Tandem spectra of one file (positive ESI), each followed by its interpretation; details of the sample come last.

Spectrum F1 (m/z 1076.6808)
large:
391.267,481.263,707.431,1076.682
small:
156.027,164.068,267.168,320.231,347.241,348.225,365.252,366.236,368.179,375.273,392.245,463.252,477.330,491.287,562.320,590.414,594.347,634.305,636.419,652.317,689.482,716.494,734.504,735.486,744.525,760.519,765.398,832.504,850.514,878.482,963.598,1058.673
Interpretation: [M+Na]+ of C53H95N7O14; a weak lead is CCC(C)CCCCCCCCC(O)CC(=O)NC(CCC(=O)O)C(=O)NC(CC(C)C)C(=O)NC(CC(C)C)C(=O)NC(C(=O)NC(CC(=O)O)C(=O)NC(CC(C)C)C(=O)NC(CC(C)C)C(=O)O)C(C)C or something close to it. Likely class: Carboxylic acids and derivatives. (p = 0.51). tR 6.0 min.
Peak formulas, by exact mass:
1076.682: C53H95N7NaO14+ precursor
1058.673: C53H93N7NaO13+
963.598: C47H84N6NaO13+
Chance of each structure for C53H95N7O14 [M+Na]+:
14% CC(C)CCCCCCCCCC(O)CC(=O)NC(CCC(=O)O)C(=O)NC(CC(C)C)C(=O)NC(CC(C)C)C(=O)NC(C(=O)NC(CC(=O)O)C(=O)NC(CC(C)C)C(=O)NC(CC(C)C)C(=O)O)C(C)C
13% CCC(C)CCCCCCCCC(O)CC(=O)NC(CCC(=O)O)C(=O)NC(CC(C)C)C(=O)NC(CC(C)C)C(=O)NC(C(=O)NC(CC(=O)O)C(=O)NC(CC(C)C)C(=O)NC(CC(C)C)C(=O)O)C(C)C
3% Gageostatin B, CCC(C)CC(C)CCCCCC(O)CC(=O)NC(CCC(=O)O)C(=O)NC(CC(C)C)C(=O)NC(CC(C)C)C(=O)NC(C(=O)NC(CC(=O)O)C(=O)NC(CC(C)C)C(=O)NC(CC(C)C)C(=O)O)C(C)C
70% not listed

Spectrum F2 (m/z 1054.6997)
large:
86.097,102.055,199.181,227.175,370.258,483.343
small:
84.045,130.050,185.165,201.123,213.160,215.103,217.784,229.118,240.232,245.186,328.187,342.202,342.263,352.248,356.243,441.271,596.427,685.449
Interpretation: [M+H]+ of C53H95N7O14; a weak lead is CCC(C)CCCCCCCCC(O)CC(=O)NC(CCC(=O)O)C(=O)NC(CC(C)C)C(=O)NC(CC(C)C)C(=O)NC(C(=O)NC(CC(=O)O)C(=O)NC(CC(C)C)C(=O)NC(CC(C)C)C(=O)O)C(C)C or something close to it. Likely class: Carboxylic acids and derivatives. (p = 0.52). tR 6.0 min.
Peak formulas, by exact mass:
370.258: C20H36NO5+
356.243: C19H34NO5+
342.263: C15H32N7O2+
328.187: C15H26N3O5+
245.186: C12H25N2O3+
240.232: C15H30NO+
229.118: C10H17N2O4+
227.175: C12H23N2O2+
213.160: C11H21N2O2+
201.123: C9H17N2O3+
199.181: C11H23N2O+
185.165: C10H21N2O+
102.055: C4H8NO2+
86.097: C5H12N+
84.045: C4H6NO+
Chance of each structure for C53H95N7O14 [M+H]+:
19% CCC(C)CCCCCCCCC(O)CC(=O)NC(CCC(=O)O)C(=O)NC(CC(C)C)C(=O)NC(CC(C)C)C(=O)NC(C(=O)NC(CC(=O)O)C(=O)NC(CC(C)C)C(=O)NC(CC(C)C)C(=O)O)C(C)C
12% CC(C)CCCCCCCCCC(O)CC(=O)NC(CCC(=O)O)C(=O)NC(CC(C)C)C(=O)NC(CC(C)C)C(=O)NC(C(=O)NC(CC(=O)O)C(=O)NC(CC(C)C)C(=O)NC(CC(C)C)C(=O)O)C(C)C
5% Gageostatin B, CCC(C)CC(C)CCCCCC(O)CC(=O)NC(CCC(=O)O)C(=O)NC(CC(C)C)C(=O)NC(CC(C)C)C(=O)NC(C(=O)NC(CC(=O)O)C(=O)NC(CC(C)C)C(=O)NC(CC(C)C)C(=O)O)C(C)C
64% not listed

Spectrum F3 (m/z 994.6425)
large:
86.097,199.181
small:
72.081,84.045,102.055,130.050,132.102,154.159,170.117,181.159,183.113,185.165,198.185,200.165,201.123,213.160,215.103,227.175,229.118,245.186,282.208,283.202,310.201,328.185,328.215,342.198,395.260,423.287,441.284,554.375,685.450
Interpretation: Ion C50H88N7O13+, likely [M+H]+ of C50H87N7O13; structure open. Likely class: Peptidomimetics. (p = 0.96). tR 6.0 min.
Peak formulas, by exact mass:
554.375: C24H52N5O9+
441.284: C20H37N6O5+
328.215: C18H26N5O+
310.201: C17H28NO4+
245.186: C12H25N2O3+
229.118: C10H17N2O4+
227.175: C12H23N2O2+
213.160: C11H21N2O2+
201.123: C9H17N2O3+
199.181: C11H23N2O+
198.185: C12H24NO+
185.165: C10H21N2O+
183.113: C9H15N2O2+
181.159: C12H21O+
170.117: C9H16NO2+
154.159: C10H20N+
132.102: C6H14NO2+
130.050: C5H8NO3+
102.055: C4H8NO2+
86.097: C5H12N+
84.045: C4H6NO+
72.081: C4H10N+
Chance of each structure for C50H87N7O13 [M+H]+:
23% CCCCCCCCCC1CC(=O)NC(CCC(=O)O)C(=O)NC(CC(C)C)C(=O)NC(CC(C)C)C(=O)NC(C(C)C)C(=O)NC(CC(=O)O)C(=O)NC(CC(C)C)C(=O)NC(CC(C)C)C(=O)O1
20% Lipopeptide NO, CC(C)CCCCCCC1CC(=O)NC(CCC(=O)O)C(=O)NC(CC(C)C)C(=O)NC(CC(C)C)C(=O)NC(C(C)C)C(=O)NC(CC(=O)O)C(=O)NC(CC(C)C)C(=O)NC(CC(C)C)C(=O)O1
57% not listed

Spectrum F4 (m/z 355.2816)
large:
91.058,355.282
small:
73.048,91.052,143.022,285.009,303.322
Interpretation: Likely siloxane background ion. (p = 0.95). tR 6.0 min.

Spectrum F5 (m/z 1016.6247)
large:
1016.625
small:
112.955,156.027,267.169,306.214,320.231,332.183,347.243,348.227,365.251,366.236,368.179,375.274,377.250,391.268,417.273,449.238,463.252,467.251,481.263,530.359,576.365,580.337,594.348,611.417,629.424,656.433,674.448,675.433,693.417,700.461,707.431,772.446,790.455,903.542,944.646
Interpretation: [M+Na]+ of C50H87N7O13; a weak lead is Lipopeptide NO, CC(C)CCCCCCC1CC(=O)NC(CCC(=O)O)C(=O)NC(CC(C)C)C(=O)NC(CC(C)C)C(=O)NC(C(C)C)C(=O)NC(CC(=O)O)C(=O)NC(CC(C)C)C(=O)NC(CC(C)C)C(=O)O1 or something close to it. Likely class: Peptidomimetics. (p = 0.53). tR 6.1 min.
Peak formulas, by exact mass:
1016.625: C50H87N7NaO13+ precursor
365.251: C14H33N6O5+
348.227: C17H31N3NaO3+
306.214: C12H28N5O4+
267.169: C12H24N2NaO3+
Chance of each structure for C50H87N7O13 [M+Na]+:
16% Lipopeptide NO, CC(C)CCCCCCC1CC(=O)NC(CCC(=O)O)C(=O)NC(CC(C)C)C(=O)NC(CC(C)C)C(=O)NC(C(C)C)C(=O)NC(CC(=O)O)C(=O)NC(CC(C)C)C(=O)NC(CC(C)C)C(=O)O1
9% CCCCCCCCCC1CC(=O)NC(CCC(=O)O)C(=O)NC(CC(C)C)C(=O)NC(CC(C)C)C(=O)NC(C(C)C)C(=O)NC(CC(=O)O)C(=O)NC(CC(C)C)C(=O)NC(CC(C)C)C(=O)O1
3% CCC(C)C1NC(=O)C(CC(C)C)NC(=O)C(CC(=O)O)NC(=O)C(C(C)C)NC(=O)C(CC(C)C)NC(=O)C(CC(C)C)NC(=O)C(CCC(=O)O)NC(=O)CC(CCCCCCC(C)C)OC1=O (in silico)
72% not listed

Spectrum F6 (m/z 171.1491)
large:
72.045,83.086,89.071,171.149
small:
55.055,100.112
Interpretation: Ion C9H19N2O+, likely [M+H]+ of C9H18N2O; structure open. (p = 0.90). tR 6.1 min.
Peak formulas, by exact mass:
171.149: C9H19N2O+ precursor
100.112: C6H14N+
89.071: C3H9N2O+
83.086: C6H11+
72.045: C3H6NO+
55.055: C4H7+
Chance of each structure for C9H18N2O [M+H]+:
28% 3-Cyclohexyl-1,1-dimethylurea, CN(C)C(=O)NC1CCCCC1
72% not listed

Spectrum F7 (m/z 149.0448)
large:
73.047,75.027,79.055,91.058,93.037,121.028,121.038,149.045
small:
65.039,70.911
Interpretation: Fragments with one fitting formula: 79.055 C6H7+. No confident formula. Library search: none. tR 6.0 min.

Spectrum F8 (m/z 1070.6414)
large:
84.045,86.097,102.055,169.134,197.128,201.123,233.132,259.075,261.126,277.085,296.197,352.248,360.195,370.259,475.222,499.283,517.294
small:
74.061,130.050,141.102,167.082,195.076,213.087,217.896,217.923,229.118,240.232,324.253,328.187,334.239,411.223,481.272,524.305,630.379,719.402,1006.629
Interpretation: Ion C52H92N7O14S+, likely [M+H]+ of C52H91N7O14S; structure open. A better scan would help confirm this. (p = 0.74). tR 6.0 min.
Peak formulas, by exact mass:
1006.629: C51H88N7O11S+
370.259: C20H36NO5+
328.187: C15H26N3O5+
296.197: C15H26N3O3+
277.085: C10H17N2O5S+
240.232: C15H30NO+
229.118: C10H17N2O4+
213.087: C9H13N2O4+
201.123: C9H17N2O3+
197.128: C10H17N2O2+
195.076: C9H11N2O3+
169.134: C9H17N2O+
167.082: C8H11N2O2+
141.102: C7H13N2O+
130.050: C5H8NO3+
102.055: C4H8NO2+
86.097: C5H12N+
84.045: C4H6NO+
74.061: C3H8NO+

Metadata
Organisms in the study include: Botrytis cinerea, Bacillus subtilis
Instrument: Q Exactive HF
Preparation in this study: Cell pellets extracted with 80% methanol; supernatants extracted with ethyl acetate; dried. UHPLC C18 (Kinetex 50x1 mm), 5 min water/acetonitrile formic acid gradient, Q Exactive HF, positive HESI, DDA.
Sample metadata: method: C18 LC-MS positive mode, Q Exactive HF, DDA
Project: Botrytis-Bacillus - Interaction
